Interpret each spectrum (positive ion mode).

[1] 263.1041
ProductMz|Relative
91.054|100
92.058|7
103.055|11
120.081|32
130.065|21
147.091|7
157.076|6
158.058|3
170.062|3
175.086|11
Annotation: [M+H]+ of C13H14N2O4; a weak lead is O=C(O)CC1NC(=O)C(Cc2ccccc2)NC1=O or something close to it. Likely class: Carboxylic acids and derivatives. Retention 178 s.
Possible structures for C13H14N2O4 [M+H]+ (probability): O=C(O)CC1NC(=O)C(Cc2ccccc2)NC1=O: 68%; 6-amino-3-benzyl-1,4-oxazocane-2,5,8-trione, NC1CC(=O)OC(=O)C(Cc2ccccc2)NC1=O: 4%; none of these: 28%
Peak formulas, by exact mass: 91.054 C7H7+; 103.055 C8H7+; 120.081 C8H10N+; 130.065 C9H8N+; 147.091 C9H11N2+; 157.076 C10H9N2+; 175.086 C10H11N2O+

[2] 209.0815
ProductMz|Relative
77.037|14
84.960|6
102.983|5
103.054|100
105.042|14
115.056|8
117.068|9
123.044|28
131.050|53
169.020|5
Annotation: Tentative composition C11H13O4+. This spectrum alone may not be enough to confirm it. Retention 196 s.
Possible structures (probability): 5-(3,4-Dihydroxybenzyl)-4,5-dihydrofuran-2(3H)-one, O=C1CCC(Cc2ccc(O)c(O)c2)O1 as [M+H]+: 9%; 4-Hydroxy-(3',4'-dihydroxyphenyl)-valeric acid, O=C(O)CCC(O)Cc1ccc(O)c(O)c1 as [M+H-H2O]+: 3%; none of these: 88%
Peak formulas, by exact mass: 103.054 C8H7+; 123.044 C7H7O2+; 131.050 C9H7O+

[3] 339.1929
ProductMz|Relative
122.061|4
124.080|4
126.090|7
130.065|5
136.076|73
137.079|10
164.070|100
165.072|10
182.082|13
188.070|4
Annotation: Low-mass fragments fit 136.076 C8H10NO+. Tentative formulas, best first: C17H27N2O5+ (53% of fragment height). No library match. Retention 239 s.

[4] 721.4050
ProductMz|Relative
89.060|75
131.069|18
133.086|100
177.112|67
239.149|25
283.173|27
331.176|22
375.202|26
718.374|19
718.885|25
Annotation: Low-mass fragments fit 133.086 C6H13O3+, 89.060 C4H9O2+. No formula scored well. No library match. Retention 247 s.

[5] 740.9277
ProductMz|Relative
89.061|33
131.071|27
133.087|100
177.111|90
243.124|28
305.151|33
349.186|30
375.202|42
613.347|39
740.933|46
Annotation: Low-mass fragments fit 131.071 C6H11O3+. No formula scored well. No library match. Retention 247 s.

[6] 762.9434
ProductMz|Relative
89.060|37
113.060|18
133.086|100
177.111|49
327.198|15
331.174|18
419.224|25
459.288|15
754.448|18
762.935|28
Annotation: Low-mass fragments fit 133.086 C6H13O3+, 113.060 C6H9O2+, 89.060 C4H9O2+. No formula scored well. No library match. Retention 249 s.

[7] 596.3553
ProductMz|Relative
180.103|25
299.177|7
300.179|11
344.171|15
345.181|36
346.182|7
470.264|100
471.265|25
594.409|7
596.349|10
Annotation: No formula scored well. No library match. Retention 274 s.

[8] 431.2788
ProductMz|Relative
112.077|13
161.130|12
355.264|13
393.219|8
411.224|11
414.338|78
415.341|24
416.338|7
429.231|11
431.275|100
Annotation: Tentative composition C24H40NaO5+. A better scan would help confirm this. Much of the strong signal is not assigned to this ion. Retention 289 s.

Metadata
Sample origin: Homo sapiens
Instrument: maXis
Clinical group: ulcerative colitis
Material: feces
Study: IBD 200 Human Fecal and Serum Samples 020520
